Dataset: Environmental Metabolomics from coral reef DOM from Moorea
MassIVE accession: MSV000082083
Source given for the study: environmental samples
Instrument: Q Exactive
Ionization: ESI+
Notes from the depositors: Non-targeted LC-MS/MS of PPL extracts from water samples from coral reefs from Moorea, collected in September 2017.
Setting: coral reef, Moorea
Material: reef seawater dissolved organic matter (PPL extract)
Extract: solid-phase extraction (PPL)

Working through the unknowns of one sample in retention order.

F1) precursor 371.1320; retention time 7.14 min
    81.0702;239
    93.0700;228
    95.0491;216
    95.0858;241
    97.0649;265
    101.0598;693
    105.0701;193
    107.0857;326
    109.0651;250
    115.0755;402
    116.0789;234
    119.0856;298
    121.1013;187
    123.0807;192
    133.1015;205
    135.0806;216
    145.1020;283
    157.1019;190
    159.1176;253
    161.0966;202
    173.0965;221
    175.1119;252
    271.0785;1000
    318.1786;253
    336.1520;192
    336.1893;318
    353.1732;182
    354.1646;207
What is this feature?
Fragments with one fitting formula: 159.1176 C12H15+, 157.1019 C12H13+, 145.1020 C11H13+, 135.0806 C9H11O+, 133.1015 C10H13+, 123.0807 C8H11O+, 121.1013 C9H13+, 119.0856 C9H11+, 115.0755 C6H11O2+, 109.0651 C7H9O+, 107.0857 C8H11+, 105.0701 C8H9+, 101.0598 C5H9O2+, 97.0649 C6H9O+, 95.0858 C7H11+, 95.0491 C6H7O+, 93.0700 C7H9+, 81.0702 C6H9+.

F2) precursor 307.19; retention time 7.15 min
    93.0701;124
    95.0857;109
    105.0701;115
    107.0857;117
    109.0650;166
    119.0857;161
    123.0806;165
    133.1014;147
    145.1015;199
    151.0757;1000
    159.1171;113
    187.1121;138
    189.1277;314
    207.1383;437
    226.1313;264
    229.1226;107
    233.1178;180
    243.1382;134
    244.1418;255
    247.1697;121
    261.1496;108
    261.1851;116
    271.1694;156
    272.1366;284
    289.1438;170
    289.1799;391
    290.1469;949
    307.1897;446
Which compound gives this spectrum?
Fragments with one fitting formula: 159.1171 C12H15+, 145.1015 C11H13+, 133.1014 C10H13+, 123.0806 C8H11O+, 119.0857 C9H11+, 109.0650 C7H9O+, 107.0857 C8H11+, 105.0701 C8H9+, 95.0857 C7H11+, 93.0701 C7H9+.

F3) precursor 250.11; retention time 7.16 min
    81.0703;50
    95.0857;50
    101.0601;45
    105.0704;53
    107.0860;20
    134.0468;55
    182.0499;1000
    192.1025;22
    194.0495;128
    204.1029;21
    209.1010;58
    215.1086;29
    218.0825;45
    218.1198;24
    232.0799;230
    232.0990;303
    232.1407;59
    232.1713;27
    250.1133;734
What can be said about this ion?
Fragments with one fitting formula: 105.0704 C8H9+, 81.0703 C6H9+.

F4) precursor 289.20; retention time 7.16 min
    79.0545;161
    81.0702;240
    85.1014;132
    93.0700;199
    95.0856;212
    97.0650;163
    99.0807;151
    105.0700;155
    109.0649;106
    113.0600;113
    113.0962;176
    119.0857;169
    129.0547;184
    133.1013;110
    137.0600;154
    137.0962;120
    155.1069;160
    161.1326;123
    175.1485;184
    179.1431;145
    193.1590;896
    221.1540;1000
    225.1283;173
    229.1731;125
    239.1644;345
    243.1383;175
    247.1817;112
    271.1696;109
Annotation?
Fragments with one fitting formula: 161.1326 C12H17+, 155.1069 C9H15O2+, 133.1013 C10H13+, 129.0547 C6H9O3+, 119.0857 C9H11+, 113.0962 C7H13O+, 113.0600 C6H9O2+, 105.0700 C8H9+, 99.0807 C6H11O+, 97.0650 C6H9O+, 95.0856 C7H11+, 93.0700 C7H9+, 85.1014 C6H13+, 81.0702 C6H9+, 79.0545 C6H7+.

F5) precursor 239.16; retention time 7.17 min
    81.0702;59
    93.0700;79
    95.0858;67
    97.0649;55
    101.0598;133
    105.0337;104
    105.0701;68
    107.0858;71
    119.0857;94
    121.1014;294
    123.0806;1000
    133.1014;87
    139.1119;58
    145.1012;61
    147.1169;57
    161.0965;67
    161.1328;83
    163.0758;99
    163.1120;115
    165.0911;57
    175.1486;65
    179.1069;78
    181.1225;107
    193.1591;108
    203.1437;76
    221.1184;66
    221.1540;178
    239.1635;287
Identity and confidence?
Fragments with one fitting formula: 101.0598 C5H9O2+.

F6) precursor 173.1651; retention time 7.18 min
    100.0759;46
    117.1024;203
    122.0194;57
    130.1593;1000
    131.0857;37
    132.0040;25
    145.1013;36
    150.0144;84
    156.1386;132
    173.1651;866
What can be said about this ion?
Fragments with one fitting formula: 156.1386 C9H18NO+, 130.1593 C8H20N+, 117.1024 C5H13N2O+.

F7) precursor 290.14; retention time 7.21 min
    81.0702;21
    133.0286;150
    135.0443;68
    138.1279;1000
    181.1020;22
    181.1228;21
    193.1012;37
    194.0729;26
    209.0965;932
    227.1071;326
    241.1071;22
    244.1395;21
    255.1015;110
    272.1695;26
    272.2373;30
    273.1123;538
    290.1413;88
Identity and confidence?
Fragments with one fitting formula: 138.1279 C9H16N+.

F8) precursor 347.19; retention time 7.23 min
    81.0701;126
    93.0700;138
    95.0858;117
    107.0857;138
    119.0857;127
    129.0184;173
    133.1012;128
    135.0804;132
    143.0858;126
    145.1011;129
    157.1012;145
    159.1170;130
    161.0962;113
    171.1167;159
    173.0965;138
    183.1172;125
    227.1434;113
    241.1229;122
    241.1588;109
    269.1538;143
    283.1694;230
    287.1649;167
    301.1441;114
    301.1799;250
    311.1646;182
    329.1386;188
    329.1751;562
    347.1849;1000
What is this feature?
Reads as calcium adduct ion (CaC16H34NO2Cl+). Confidence 0.64.

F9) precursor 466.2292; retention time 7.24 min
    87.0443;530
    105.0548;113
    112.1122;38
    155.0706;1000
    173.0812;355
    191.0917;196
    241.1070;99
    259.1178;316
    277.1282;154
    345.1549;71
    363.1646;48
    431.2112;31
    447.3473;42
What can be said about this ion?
Fragments with one fitting formula: 155.0706 C8H11O3+, 105.0548 C4H9O3+, 87.0443 C4H7O2+.

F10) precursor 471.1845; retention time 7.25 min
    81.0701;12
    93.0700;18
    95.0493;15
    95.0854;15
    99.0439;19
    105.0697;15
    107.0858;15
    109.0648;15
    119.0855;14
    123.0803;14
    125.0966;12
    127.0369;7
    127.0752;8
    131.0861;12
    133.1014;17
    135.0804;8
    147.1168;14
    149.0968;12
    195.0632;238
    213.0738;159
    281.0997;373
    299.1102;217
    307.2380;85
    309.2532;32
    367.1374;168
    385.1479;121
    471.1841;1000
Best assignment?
No confident match or formula.

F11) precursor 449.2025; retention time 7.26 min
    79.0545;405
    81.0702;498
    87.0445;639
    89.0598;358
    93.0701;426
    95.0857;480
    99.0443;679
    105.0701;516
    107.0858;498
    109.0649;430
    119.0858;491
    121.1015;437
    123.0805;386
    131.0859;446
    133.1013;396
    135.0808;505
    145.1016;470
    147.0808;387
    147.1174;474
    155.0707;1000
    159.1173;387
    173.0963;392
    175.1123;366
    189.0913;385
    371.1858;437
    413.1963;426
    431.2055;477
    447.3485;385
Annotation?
Fragments with one fitting formula: 159.1173 C12H15+, 155.0707 C8H11O3+, 147.1174 C11H15+, 145.1016 C11H13+, 135.0808 C9H11O+, 133.1013 C10H13+, 131.0859 C10H11+, 123.0805 C8H11O+, 121.1015 C9H13+, 119.0858 C9H11+, 109.0649 C7H9O+, 107.0858 C8H11+, 105.0701 C8H9+, 99.0443 C5H7O2+, 95.0857 C7H11+, 93.0701 C7H9+, 89.0598 C4H9O2+, 87.0445 C4H7O2+, 81.0702 C6H9+, 79.0545 C6H7+. Commonly read as 89.0598 (polyethylene glycol unit), though other structures fit.

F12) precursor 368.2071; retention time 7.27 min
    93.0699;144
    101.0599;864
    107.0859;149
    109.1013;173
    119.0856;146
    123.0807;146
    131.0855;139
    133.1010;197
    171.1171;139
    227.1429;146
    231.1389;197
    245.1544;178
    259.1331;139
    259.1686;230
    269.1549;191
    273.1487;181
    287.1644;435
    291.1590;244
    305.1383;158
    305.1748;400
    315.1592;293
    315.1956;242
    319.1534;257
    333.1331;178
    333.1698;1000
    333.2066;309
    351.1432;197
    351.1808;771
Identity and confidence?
Fragments with one fitting formula: 171.1171 C13H15+, 133.1010 C10H13+, 131.0855 C10H11+, 123.0807 C8H11O+, 119.0856 C9H11+, 109.1013 C8H13+, 107.0859 C8H11+, 101.0599 C5H9O2+, 93.0699 C7H9+.

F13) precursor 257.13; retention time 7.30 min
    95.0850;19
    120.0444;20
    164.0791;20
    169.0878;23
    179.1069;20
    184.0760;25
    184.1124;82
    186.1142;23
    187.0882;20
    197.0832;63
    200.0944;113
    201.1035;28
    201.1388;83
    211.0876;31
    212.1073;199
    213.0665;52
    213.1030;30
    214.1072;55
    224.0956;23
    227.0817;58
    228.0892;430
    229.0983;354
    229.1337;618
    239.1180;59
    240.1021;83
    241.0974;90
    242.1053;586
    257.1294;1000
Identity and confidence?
No confident match or formula.

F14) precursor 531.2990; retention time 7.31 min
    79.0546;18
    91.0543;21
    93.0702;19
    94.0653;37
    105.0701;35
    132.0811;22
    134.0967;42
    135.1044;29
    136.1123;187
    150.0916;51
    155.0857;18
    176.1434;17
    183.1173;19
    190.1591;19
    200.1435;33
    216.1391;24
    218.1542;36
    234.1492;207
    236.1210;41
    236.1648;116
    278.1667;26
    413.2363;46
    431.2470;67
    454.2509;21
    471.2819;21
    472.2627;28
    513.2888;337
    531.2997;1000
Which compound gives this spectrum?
Fragments with one fitting formula: 155.0857 C12H11+, 150.0916 C9H12NO+, 136.1123 C9H14N+, 134.0967 C9H12N+, 132.0811 C9H10N+, 105.0701 C8H9+, 94.0653 C6H8N+, 93.0702 C7H9+, 91.0543 C7H7+, 79.0546 C6H7+.

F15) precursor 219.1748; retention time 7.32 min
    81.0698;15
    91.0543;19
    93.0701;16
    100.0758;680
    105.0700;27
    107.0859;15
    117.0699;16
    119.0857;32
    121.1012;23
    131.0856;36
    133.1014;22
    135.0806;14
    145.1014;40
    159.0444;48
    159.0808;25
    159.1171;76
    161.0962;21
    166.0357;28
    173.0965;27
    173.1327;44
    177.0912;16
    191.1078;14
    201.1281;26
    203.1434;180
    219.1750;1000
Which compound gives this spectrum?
Fragments with one fitting formula: 173.1327 C13H17+, 159.1171 C12H15+, 145.1014 C11H13+, 131.0856 C10H11+.

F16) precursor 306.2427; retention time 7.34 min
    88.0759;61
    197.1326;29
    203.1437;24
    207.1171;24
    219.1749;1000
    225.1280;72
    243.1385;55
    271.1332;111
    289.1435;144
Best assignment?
Fragments with one fitting formula: 88.0759 C4H10NO+.

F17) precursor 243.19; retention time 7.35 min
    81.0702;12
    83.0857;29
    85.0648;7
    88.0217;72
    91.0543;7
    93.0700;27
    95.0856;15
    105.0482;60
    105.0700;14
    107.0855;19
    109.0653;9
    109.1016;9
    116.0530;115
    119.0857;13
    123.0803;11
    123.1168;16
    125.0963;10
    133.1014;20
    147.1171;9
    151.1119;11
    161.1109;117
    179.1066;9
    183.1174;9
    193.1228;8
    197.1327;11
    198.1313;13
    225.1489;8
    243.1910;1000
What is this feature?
Fragments with one fitting formula: 123.1168 C9H15+, 109.1016 C8H13+, 95.0856 C7H11+, 83.0857 C6H11+, 81.0702 C6H9+.

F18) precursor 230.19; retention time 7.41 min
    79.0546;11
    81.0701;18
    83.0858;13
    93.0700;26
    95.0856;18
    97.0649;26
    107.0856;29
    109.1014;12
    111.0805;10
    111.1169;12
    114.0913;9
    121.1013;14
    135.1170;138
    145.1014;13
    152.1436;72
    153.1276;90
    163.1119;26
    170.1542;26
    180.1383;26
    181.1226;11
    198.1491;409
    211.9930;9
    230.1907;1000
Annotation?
Fragments with one fitting formula: 152.1436 C10H18N+, 135.1170 C10H15+, 107.0856 C8H11+, 93.0700 C7H9+.

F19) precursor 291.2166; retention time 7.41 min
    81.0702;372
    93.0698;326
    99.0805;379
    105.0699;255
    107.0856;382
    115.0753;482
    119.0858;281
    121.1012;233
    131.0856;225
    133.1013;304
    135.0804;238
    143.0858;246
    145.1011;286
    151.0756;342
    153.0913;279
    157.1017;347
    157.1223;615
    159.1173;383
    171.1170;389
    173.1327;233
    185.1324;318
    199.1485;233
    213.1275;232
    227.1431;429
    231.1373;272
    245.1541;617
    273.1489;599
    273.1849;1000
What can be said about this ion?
Fragments with one fitting formula: 157.1223 C9H17O2+, 115.0753 C6H11O2+, 99.0805 C6H11O+, 81.0702 C6H9+.
